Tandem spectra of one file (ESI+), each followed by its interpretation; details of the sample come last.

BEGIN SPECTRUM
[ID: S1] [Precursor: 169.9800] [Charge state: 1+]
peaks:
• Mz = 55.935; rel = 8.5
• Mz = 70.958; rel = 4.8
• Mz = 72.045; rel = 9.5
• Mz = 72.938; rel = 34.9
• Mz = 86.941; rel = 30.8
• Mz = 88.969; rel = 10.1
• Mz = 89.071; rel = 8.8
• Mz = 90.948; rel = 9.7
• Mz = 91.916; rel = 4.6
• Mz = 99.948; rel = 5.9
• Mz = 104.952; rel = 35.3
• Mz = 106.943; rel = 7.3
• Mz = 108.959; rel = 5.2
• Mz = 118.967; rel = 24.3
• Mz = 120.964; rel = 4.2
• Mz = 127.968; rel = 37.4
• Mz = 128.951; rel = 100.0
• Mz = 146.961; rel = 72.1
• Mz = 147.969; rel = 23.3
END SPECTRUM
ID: Likely inorganic or metal-containing ion. Estimated probability 0.80. Retention time: 191 s.

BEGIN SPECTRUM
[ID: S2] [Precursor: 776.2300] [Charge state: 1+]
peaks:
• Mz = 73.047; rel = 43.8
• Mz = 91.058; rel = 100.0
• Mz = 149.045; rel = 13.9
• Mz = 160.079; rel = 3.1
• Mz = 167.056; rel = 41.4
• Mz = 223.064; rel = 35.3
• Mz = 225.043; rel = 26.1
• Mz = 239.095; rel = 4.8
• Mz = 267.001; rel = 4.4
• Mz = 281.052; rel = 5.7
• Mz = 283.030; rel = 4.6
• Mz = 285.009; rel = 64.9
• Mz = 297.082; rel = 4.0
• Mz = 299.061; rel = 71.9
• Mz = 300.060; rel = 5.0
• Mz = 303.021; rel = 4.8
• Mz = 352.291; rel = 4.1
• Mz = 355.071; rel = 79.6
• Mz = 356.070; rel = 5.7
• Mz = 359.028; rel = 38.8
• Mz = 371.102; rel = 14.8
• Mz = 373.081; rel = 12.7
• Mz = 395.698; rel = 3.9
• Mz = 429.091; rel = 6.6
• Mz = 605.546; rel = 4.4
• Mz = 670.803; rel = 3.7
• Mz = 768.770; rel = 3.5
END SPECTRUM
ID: Likely siloxane background ion. Estimated probability 0.95. Retention time: 192 s.

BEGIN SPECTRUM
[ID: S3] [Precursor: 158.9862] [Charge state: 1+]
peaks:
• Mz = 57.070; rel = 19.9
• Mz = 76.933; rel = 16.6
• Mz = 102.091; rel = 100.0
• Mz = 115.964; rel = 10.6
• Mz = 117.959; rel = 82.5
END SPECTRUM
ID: Likely inorganic or metal-containing ion. This scan alone may not settle the call. Estimated probability 0.78. Retention time: 194 s.

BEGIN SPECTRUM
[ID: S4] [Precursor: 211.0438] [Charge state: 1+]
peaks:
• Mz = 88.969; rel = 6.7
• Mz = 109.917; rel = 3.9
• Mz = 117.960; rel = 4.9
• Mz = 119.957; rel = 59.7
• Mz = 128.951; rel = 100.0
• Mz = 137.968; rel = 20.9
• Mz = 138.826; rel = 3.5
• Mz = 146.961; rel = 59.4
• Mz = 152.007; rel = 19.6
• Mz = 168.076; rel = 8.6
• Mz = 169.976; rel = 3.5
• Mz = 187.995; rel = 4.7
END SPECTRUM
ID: Likely inorganic or metal-containing ion. Estimated probability 0.80. Retention time: 195 s.

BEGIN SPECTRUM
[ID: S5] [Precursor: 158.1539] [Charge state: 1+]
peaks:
• Mz = 57.070; rel = 14.8; annotation = C4H9+
• Mz = 76.933; rel = 12.3
• Mz = 92.999; rel = 3.2
• Mz = 102.091; rel = 41.2; annotation = C5H12NO+
• Mz = 117.960; rel = 31.0
• Mz = 133.975; rel = 2.8
• Mz = 135.971; rel = 4.3
• Mz = 158.154; rel = 100.0; annotation = precursor
END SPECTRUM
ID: Likely formula C9H19NO ([M+H]+, ion C9H20NO+). Estimated probability 0.90. Retention time: 195 s.

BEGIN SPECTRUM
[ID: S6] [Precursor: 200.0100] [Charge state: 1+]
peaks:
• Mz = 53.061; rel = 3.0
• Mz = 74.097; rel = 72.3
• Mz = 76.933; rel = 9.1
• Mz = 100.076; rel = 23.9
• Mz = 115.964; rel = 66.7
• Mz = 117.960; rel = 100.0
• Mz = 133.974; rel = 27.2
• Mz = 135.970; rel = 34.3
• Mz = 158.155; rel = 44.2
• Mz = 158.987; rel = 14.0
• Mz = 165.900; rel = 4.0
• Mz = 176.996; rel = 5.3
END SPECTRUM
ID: Likely inorganic or metal-containing ion. Estimated probability 0.80. Retention time: 196 s.

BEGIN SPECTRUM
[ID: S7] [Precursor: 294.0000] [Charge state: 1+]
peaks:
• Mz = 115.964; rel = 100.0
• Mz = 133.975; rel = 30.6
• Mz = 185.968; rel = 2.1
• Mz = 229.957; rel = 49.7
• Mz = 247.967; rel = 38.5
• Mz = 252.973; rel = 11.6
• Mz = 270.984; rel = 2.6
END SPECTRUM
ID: Likely inorganic or metal-containing ion. Estimated probability 0.80. Retention time: 198 s.

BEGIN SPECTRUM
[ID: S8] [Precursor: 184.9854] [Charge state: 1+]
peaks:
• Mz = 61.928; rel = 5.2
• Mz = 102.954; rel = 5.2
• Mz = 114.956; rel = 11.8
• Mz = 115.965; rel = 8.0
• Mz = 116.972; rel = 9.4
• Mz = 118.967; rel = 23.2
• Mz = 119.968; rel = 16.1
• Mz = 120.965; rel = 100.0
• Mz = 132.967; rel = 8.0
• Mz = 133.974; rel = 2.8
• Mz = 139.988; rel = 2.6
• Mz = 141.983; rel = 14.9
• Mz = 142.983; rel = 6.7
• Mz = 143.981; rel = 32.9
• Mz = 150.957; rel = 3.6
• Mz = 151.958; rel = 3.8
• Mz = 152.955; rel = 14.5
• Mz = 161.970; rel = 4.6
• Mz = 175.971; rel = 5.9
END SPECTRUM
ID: Likely inorganic or metal-containing ion. Estimated probability 0.80. Retention time: 203 s.

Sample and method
Instrument: Q Exactive
Run type: blank
Dataset: ONR Primary - Rat - fecal
Tags: ONR, Stool, metabolomics, sleep, GNPS
